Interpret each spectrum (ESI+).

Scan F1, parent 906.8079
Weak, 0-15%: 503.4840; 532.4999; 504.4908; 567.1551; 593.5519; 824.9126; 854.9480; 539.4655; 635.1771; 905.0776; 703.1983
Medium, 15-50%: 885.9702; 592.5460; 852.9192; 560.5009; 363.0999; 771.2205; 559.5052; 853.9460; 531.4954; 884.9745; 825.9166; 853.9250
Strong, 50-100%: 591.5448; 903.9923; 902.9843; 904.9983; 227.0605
Best ion formula, uncertain: C56H108NO7+. Another ion of the same compound would help confirm this. Some main peaks are unassigned, so the spectrum may be mixed. Retention time: 12.1 min.

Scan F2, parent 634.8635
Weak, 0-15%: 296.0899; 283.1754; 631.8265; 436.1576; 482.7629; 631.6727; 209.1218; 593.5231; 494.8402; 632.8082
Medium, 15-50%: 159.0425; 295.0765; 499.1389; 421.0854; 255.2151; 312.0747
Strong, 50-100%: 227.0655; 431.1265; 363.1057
Likely inorganic or metal-containing ion. This scan alone may not settle the call. Estimated probability 0.63. Retention time: 11.4 min.

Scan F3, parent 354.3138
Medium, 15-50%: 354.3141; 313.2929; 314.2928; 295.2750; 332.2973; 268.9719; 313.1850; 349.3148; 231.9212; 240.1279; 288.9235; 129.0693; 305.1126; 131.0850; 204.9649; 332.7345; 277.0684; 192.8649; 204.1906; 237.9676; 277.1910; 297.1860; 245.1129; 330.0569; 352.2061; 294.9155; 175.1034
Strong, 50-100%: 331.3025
Best ion formula, uncertain: C23H41NNa+. Another ion of the same compound would help confirm this. Some main peaks are unassigned, so the spectrum may be mixed. Retention time: 6.0 min.

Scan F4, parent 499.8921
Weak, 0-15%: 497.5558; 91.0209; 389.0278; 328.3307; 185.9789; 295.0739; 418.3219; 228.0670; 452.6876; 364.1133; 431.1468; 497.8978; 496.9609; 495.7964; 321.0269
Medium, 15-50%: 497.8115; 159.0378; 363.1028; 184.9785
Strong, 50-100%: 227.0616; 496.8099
Likely inorganic or metal-containing ion. This scan alone may not settle the call. Estimated probability 0.56. Retention time: 12.0 min.

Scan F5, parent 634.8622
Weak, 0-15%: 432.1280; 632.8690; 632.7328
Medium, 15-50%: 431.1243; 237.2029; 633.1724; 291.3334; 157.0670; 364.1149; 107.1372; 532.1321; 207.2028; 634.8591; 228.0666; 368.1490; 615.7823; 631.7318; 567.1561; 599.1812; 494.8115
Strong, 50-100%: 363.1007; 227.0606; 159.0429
Likely inorganic or metal-containing ion. This scan alone may not settle the call. Estimated probability 0.78. Retention time: 11.3 min.

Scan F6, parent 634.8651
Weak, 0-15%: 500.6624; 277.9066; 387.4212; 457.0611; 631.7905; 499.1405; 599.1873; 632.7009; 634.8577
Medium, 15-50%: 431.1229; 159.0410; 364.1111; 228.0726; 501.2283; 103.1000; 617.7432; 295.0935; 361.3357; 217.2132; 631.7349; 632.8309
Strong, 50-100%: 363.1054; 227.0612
Likely inorganic or metal-containing ion. This scan alone may not settle the call. Estimated probability 0.65. Retention time: 11.3 min.

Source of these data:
Sample origin: Cyanobacteria
Mass spectrometer: maXis
Preparation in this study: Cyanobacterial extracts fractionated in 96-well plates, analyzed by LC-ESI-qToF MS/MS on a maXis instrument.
Sample metadata: method: LC-ESI-qToF MS/MS, maXis
Project: Cyanobacteria
MassIVE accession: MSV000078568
